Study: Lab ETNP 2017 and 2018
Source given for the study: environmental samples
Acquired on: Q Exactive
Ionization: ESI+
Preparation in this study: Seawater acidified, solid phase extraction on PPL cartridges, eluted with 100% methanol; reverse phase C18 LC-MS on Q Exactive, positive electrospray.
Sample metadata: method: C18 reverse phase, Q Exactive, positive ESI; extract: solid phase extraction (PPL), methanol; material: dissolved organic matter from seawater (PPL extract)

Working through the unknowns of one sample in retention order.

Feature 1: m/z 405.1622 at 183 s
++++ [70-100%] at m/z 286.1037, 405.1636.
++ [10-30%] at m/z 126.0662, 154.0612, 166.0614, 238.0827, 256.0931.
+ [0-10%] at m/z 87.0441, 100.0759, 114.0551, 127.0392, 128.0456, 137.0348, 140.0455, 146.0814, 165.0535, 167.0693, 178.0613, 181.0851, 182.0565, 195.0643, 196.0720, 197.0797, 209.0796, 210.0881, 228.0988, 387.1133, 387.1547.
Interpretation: Formula candidates: C15H25N4O9+ (score 0.21, explains 100%). Fragments with one fitting formula: 154.0612 C6H8N3O2+, 146.0814 C6H12NO3+, 126.0662 C5H8N3O+, 100.0759 C5H10NO+.

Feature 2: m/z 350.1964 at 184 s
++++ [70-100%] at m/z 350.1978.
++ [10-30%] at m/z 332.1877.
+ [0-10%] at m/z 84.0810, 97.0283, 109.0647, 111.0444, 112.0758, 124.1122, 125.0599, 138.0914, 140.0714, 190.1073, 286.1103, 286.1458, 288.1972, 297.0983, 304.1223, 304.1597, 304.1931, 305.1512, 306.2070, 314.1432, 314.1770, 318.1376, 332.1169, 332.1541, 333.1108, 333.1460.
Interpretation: Ion formula probably C19H28NO5+. This scan alone may not settle the call.

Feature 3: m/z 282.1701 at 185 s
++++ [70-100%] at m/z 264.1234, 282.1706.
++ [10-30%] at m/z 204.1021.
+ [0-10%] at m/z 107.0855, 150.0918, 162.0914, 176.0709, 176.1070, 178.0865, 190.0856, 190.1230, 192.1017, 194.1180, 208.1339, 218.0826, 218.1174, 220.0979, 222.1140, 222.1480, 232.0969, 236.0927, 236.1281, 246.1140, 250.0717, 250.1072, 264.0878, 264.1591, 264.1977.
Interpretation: Ion C15H24NO4+, likely [M+H]+ of C15H23NO4; structure open.

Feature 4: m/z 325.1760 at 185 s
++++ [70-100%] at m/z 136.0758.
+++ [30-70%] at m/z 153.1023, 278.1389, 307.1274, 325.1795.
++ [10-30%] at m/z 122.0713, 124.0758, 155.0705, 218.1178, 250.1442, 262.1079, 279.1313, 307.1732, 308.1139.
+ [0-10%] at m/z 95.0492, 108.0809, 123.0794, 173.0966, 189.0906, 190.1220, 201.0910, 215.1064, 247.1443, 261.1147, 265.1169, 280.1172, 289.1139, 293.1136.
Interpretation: Formula candidates: C16H25N2O5+ (score 0.29, explains 58%). Neutral losses: C2H5NO2 to 250.1442. Fragments with one fitting formula: 155.0705 C8H11O3+, 153.1023 C8H13N2O+, 136.0758 C8H10NO+, 124.0758 C7H10NO+, 122.0713 C6H8N3+, 108.0809 C7H10N+, 95.0492 C6H7O+. Possible markers: 136.0758 (tyrosine immonium).

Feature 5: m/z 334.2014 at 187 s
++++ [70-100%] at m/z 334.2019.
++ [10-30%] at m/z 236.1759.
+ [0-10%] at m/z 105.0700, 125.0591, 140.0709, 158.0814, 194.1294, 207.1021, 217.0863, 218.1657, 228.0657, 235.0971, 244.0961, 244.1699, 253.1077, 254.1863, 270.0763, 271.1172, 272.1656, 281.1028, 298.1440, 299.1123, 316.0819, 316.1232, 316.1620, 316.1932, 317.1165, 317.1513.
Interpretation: Ion formula probably C19H28NO4+. This scan alone may not settle the call.

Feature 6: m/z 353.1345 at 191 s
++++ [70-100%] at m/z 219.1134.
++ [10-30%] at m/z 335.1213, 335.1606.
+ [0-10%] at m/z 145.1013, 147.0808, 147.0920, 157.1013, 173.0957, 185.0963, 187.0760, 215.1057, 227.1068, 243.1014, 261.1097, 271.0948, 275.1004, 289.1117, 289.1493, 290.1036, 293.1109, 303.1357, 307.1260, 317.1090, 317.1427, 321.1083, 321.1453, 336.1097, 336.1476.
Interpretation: Ion formula C16H21N2O7+; adduct and structure open. This scan alone may not settle the call.
Fragment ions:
243.1014: C15H15O3+
219.1134: C12H15N2O2+

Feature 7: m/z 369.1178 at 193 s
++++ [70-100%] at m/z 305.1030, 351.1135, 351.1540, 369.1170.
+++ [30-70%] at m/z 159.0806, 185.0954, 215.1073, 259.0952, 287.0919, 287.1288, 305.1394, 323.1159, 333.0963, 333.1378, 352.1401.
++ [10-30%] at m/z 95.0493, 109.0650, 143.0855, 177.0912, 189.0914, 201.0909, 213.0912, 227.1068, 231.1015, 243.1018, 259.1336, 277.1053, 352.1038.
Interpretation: Ion formula probably C17H21O9+.
Fragment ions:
369.1170: C17H21O9+ precursor
333.0963: C17H17O7+ (loss of 2 H2O)
305.1030: C16H17O6+ (loss of CH2O2 + H2O)
287.0919: C16H15O5+ (loss of CH6O4)
243.1018: C15H15O3+
231.1015: C14H15O3+
227.1068: C15H15O2+
215.1073: C14H15O2+
213.0912: C14H13O2+
201.0909: C13H13O2+
189.0914: C12H13O2+
185.0954: C13H13O+
177.0912: C11H13O2+
159.0806: C11H11O+
143.0855: C11H11+
109.0650: C7H9O+
95.0493: C6H7O+

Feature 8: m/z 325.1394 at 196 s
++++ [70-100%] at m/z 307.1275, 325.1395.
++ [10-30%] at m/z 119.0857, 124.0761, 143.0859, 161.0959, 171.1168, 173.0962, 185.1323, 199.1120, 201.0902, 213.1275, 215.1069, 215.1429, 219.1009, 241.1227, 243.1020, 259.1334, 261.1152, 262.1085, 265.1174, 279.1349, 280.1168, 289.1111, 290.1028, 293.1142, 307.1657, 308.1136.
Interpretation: Ion formula C15H21N2O6+; adduct and structure open.
Fragment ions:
325.1395: C15H21N2O6+ precursor
308.1136: C15H18NO6+ (loss of NH3)
293.1142: C14H17N2O5+ (loss of CH4O)
290.1028: C15H16NO5+ (loss of H2O + NH3)
279.1349: C14H19N2O4+ (loss of CH2O2)
262.1085: C14H16NO4+ (loss of CH5NO2)
219.1009: C13H15O3+
215.1069: C14H15O2+
201.0902: C13H13O2+
199.1120: C14H15O+
185.1323: C14H17+
173.0962: C12H13O+
171.1168: C13H15+
161.0959: C11H13O+
143.0859: C11H11+
124.0761: C7H10NO+
119.0857: C9H11+

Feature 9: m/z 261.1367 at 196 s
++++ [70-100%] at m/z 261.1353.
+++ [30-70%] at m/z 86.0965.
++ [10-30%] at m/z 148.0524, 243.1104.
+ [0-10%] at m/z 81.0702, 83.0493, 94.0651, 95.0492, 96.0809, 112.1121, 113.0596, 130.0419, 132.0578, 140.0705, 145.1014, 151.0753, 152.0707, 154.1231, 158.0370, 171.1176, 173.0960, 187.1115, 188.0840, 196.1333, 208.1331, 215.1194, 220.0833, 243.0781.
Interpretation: Fragments with one fitting formula: 154.1231 C9H16NO+, 140.0705 C7H10NO2+, 113.0596 C6H9O2+, 112.1121 C7H14N+, 95.0492 C6H7O+, 86.0965 C5H12N+. Possible markers: 86.0965 (leucine or isoleucine immonium).

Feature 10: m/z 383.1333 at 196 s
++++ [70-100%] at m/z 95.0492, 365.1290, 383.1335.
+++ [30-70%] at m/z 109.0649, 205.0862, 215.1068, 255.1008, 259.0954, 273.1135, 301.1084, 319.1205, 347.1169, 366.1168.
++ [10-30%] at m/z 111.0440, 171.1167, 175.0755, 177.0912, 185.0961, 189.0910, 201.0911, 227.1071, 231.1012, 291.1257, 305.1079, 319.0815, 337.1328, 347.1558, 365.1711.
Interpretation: Ion C18H23O9+, likely [M+H]+ of C18H22O9; structure open.
Fragment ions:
383.1335: C18H23O9+ precursor
319.0815: C16H15O7+ (loss of C2H8O2)
255.1008: C16H15O3+
231.1012: C14H15O3+
227.1071: C15H15O2+
215.1068: C14H15O2+
205.0862: C12H13O3+
201.0911: C13H13O2+
189.0910: C12H13O2+
185.0961: C13H13O+
177.0912: C11H13O2+
175.0755: C11H11O2+
171.1167: C13H15+
111.0440: C6H7O2+
109.0649: C7H9O+
95.0492: C6H7O+

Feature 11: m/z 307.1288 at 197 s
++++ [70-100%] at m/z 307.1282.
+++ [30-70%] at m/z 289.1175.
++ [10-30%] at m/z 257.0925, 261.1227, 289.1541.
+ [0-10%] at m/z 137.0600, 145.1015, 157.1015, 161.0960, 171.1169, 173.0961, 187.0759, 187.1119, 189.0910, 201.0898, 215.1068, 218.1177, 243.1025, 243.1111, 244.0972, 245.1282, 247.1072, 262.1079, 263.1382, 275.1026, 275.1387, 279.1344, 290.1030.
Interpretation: Ion formula probably C15H19N2O5+.
Fragment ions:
307.1282: C15H19N2O5+ precursor
290.1030: C15H16NO5+ (loss of NH3)
279.1344: C14H19N2O4+ (loss of CO)
275.1026: C14H15N2O4+ (loss of CH4O)
262.1079: C14H16NO4+ (loss of CH3NO)
261.1227: C14H17N2O3+ (loss of CH2O2)
257.0925: C14H13N2O3+ (loss of CH6O2)
247.1072: C13H15N2O3+ (loss of C2H4O2)
245.1282: C14H17N2O2+ (loss of CH2O3)
244.0972: C14H14NO3+ (loss of CH5NO2)
243.1111: C11H17NO5+•
218.1177: C13H16NO2+ (loss of C2H3NO3)
215.1068: C14H15O2+ (loss of CH4N2O3)
189.0910: C12H13O2+
187.1119: C13H15O+
187.0759: C12H11O2+
173.0961: C12H13O+
171.1169: C13H15+
161.0960: C11H13O+
157.1015: C12H13+
137.0600: C8H9O2+

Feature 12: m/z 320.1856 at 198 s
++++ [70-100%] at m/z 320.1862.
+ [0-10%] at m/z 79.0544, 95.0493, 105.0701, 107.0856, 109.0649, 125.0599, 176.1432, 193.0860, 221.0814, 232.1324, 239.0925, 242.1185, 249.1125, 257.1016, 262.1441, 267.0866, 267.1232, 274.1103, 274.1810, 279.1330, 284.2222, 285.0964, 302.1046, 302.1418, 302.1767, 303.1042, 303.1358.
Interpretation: Ion formula C18H26NO4+; adduct and structure open.

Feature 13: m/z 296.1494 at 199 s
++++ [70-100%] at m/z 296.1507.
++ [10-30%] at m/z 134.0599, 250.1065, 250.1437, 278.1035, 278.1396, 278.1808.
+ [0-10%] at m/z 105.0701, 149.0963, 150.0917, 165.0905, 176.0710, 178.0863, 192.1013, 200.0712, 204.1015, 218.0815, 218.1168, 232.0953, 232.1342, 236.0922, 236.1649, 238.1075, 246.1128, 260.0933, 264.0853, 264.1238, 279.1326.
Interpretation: Ion C15H22NO5+, likely [M+H]+ of C15H21NO5; structure open.
Fragment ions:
296.1507: C15H22NO5+ precursor
278.1396: C15H20NO4+ (loss of H2O)
264.1238: C14H18NO4+ (loss of CH4O)
250.1437: C14H20NO3+ (loss of CH2O2)
246.1128: C14H16NO3+ (loss of CH6O2)
238.1075: C12H16NO4+ (loss of C3H6O)
236.0922: C12H14NO4+ (loss of C3H8O)
232.1342: C14H18NO2+ (loss of CH2O2 + H2O)
218.1168: C13H16NO2+ (loss of C2H6O3)
218.0815: C12H12NO3+ (loss of C3H10O2)
204.1015: C12H14NO2+ (loss of C3H8O3)
200.0712: C12H10NO2+ (loss of C3H12O3)
192.1013: C11H14NO2+
178.0863: C10H12NO2+
176.0710: C10H10NO2+
165.0905: C10H13O2+
150.0917: C9H12NO+
149.0963: C10H13O+
134.0599: C8H8NO+
105.0701: C8H9+

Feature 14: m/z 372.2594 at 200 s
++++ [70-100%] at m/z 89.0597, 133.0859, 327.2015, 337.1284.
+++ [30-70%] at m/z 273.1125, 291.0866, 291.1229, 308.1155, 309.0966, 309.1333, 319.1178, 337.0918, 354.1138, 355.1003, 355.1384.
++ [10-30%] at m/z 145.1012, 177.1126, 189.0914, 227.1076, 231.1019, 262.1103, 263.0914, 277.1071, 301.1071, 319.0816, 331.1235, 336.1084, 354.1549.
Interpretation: Ion formula probably C16H38NO8+. This scan alone may not settle the call. Much of the strong signal is not assigned to this ion.

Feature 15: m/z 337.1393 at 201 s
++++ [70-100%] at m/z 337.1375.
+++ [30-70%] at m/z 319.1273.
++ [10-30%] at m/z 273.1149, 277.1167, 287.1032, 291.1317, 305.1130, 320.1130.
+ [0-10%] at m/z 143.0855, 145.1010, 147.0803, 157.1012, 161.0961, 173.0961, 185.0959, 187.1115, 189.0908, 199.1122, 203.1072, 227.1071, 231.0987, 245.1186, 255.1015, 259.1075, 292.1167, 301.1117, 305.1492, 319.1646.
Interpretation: Neutral losses: NH3 to 320.1130, CH4O to 305.1130. Fragments with one fitting formula: 157.1012 C12H13+, 143.0855 C11H11+.
